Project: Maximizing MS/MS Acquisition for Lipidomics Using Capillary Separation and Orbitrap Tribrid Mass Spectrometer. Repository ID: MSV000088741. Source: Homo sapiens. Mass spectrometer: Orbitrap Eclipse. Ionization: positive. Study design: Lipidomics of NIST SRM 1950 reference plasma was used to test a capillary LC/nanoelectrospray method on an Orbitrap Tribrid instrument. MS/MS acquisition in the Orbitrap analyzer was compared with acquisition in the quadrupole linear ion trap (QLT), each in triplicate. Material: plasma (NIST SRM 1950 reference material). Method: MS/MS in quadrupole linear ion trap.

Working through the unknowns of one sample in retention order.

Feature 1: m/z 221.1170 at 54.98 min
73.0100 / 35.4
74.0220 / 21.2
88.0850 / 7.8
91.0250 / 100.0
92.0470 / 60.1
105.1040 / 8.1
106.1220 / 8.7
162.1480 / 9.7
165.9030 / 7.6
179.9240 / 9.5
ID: Best ion formula, uncertain: C13H17O3+. A better scan would help confirm this. Some main peaks are unassigned, so the spectrum may be mixed.

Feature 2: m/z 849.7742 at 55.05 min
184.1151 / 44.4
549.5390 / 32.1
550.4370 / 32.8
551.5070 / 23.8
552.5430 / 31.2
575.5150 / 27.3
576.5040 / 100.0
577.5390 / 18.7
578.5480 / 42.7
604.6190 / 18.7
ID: Best ion formula, uncertain: C53H102NO6+. What was isolated is the M+1 isotope of that ion.

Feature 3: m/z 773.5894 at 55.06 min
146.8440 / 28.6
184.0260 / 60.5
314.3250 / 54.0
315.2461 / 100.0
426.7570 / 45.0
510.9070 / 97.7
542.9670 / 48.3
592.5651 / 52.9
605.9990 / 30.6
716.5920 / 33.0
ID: Best ion formula, uncertain: C43H83NO8P+. What was isolated is the M+1 isotope of that ion.

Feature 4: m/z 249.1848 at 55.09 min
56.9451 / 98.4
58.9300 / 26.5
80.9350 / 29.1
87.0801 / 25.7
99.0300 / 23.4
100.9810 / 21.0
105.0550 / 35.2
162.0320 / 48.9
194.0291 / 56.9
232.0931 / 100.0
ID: No confident formula. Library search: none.

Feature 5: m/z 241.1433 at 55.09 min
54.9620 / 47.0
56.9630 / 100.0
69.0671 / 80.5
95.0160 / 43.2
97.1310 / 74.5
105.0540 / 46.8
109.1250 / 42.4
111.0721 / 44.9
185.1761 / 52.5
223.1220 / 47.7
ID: No confident formula. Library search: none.

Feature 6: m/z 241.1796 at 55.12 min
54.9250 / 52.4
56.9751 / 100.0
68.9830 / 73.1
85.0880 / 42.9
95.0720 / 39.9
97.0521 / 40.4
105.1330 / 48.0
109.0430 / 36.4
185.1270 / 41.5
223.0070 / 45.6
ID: No confident formula. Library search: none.

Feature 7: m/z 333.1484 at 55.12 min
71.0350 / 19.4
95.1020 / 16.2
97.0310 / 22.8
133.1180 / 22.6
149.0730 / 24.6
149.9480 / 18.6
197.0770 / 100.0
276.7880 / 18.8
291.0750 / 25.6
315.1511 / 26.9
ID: No confident formula. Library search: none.

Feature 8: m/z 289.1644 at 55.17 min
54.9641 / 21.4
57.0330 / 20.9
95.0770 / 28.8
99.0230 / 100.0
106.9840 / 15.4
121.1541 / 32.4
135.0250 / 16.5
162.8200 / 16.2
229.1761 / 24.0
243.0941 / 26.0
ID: No confident formula. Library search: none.

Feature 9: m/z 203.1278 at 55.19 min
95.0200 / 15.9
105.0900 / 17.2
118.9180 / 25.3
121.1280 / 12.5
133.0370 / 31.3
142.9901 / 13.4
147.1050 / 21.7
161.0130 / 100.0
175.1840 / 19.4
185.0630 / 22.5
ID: Best ion formula, uncertain: C10H19O4+. Some main peaks are unassigned, so the spectrum may be mixed.

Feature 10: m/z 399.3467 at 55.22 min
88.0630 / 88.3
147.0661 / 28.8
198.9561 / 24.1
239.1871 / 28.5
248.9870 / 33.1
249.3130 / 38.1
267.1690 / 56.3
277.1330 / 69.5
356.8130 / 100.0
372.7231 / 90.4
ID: Best ion formula, uncertain: C24H47O4+. Some main peaks are unassigned, so the spectrum may be mixed.

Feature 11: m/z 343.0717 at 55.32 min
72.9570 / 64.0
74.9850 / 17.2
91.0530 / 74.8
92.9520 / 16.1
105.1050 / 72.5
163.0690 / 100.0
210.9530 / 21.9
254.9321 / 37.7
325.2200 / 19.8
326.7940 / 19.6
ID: No confident formula. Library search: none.

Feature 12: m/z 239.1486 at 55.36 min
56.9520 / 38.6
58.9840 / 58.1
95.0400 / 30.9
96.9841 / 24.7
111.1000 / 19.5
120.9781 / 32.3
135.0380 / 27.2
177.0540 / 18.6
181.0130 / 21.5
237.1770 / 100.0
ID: No confident formula. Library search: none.

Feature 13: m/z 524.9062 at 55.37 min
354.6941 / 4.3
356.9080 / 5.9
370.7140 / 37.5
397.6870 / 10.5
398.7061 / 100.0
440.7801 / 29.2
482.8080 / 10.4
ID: Reads as inorganic or metal-containing ion. Confidence 0.65.

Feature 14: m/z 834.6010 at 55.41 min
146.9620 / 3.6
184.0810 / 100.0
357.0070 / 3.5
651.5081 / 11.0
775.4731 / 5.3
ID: Ion formula C48H85NO8P+; adduct and structure open. A better scan would help confirm this.

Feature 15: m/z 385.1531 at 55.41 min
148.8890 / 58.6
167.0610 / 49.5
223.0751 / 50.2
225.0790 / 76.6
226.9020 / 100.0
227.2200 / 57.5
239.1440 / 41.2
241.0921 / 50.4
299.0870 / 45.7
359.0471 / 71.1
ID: No confident formula. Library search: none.
